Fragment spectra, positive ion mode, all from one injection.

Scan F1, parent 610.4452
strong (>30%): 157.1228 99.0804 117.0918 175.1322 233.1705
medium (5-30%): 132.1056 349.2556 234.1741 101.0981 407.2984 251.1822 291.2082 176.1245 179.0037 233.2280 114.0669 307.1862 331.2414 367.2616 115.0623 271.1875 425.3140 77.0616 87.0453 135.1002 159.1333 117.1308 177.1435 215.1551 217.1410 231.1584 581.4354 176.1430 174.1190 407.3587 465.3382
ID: Low-mass fragments fit 135.1002 C6H15O3+, 101.0981 C6H13O+, 87.0453 C4H7O2+, 77.0616 C3H9O2+. Elutes at 8.4 min.

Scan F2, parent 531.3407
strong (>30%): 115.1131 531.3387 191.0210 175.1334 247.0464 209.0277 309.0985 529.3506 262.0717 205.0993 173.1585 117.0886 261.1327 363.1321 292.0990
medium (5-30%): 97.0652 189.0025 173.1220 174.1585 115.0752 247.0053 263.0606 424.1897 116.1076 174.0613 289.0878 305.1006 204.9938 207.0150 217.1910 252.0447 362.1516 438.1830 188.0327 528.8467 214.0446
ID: Low-mass fragments fit 174.1585 C8H20N3O+. Elutes at 8.2 min.

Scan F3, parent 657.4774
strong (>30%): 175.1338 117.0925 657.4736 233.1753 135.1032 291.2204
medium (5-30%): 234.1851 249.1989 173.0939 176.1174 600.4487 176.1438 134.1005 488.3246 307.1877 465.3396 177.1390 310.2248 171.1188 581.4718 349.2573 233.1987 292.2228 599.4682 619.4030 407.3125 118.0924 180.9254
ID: Likely PPG (11), CC(O)COC(C)COC(C)COC(C)COC(C)COC(C)COC(C)COC(C)COC(C)COC(C)COC(C)CO (C33H68O12, [M+H]+). This scan alone may not settle the call. (p = 0.70). Elutes at 7.8 min.
Chance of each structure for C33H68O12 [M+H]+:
PPG (11), CC(O)COC(C)COC(C)COC(C)COC(C)COC(C)COC(C)COC(C)COC(C)COC(C)COC(C)CO (0.70)
not listed (0.30)
Peak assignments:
117.0925 = C6H13O2+
135.1032 = C6H15O3+
171.1188 = C13H15+
175.1338 = C9H19O3+
233.1753 = C12H25O4+
307.1877 = C18H27O4+
349.2573 = C18H37O6+
465.3396 = C24H49O8+
657.4736 = precursor

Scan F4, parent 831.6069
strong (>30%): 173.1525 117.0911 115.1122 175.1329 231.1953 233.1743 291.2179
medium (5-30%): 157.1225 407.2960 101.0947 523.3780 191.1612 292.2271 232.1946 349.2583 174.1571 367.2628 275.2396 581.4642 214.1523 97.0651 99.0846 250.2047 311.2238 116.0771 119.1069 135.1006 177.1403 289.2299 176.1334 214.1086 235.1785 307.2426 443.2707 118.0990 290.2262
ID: Ion formula probably C42H87O15+. This scan alone may not settle the call. (p = 0.73). Elutes at 8.7 min.
Chance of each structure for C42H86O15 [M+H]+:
CC(O)COC(C)COC(C)COC(C)COC(C)COC(C)COC(C)COC(C)COC(C)COC(C)COC(C)COC(C)COC(C)COC(C)CO (0.27)
not listed (0.73)
Peak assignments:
97.0651 = C6H9O+
101.0947 = C6H13O+
115.1122 = C7H15O+
117.0911 = C6H13O2+
119.1069 = C6H15O2+
135.1006 = C6H15O3+
157.1225 = C9H17O2+
173.1525 = C10H21O2+
175.1329 = C9H19O3+
231.1953 = C13H27O3+
233.1743 = C12H25O4+
275.2396 = C19H31O+
291.2179 = C15H31O5+
307.2426 = C23H31+
311.2238 = C18H31O4+
349.2583 = C18H37O6+
367.2628 = C25H35O2+
581.4642 = C31H65O9+

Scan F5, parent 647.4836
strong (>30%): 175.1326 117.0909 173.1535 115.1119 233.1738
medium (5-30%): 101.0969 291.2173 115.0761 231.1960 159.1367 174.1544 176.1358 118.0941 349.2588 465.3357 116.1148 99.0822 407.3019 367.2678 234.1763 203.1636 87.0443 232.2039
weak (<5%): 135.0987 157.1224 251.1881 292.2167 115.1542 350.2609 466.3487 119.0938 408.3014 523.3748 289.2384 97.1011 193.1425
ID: Low-mass fragments fit 99.0822 C6H11O+, 87.0443 C4H7O2+. Elutes at 9.0 min.

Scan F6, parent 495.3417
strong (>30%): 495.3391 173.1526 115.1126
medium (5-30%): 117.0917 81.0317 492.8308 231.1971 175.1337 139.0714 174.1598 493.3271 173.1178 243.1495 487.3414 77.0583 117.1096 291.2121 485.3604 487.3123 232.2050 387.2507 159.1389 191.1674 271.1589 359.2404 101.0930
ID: Low-mass fragments fit 174.1598 C8H20N3O+, 77.0583 C3H9O2+. Candidate ion formulas, none certain: C27H47N2O6+ 0.12. Elutes at 7.9 min.

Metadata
Sample origin: Homo sapiens
Acquired on: maXis
Study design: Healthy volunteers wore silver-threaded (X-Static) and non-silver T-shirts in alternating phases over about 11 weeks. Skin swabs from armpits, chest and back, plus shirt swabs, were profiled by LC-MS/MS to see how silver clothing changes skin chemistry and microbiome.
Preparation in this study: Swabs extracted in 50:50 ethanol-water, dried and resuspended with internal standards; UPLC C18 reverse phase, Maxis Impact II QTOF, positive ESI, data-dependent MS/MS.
Sample metadata: time: Week 10; method: reverse phase C18, positive ESI, Maxis Impact II; clinical group: healthy; material: skin swab, armpit
Project: Lululemon clothes study
Tags: clothes, beauty
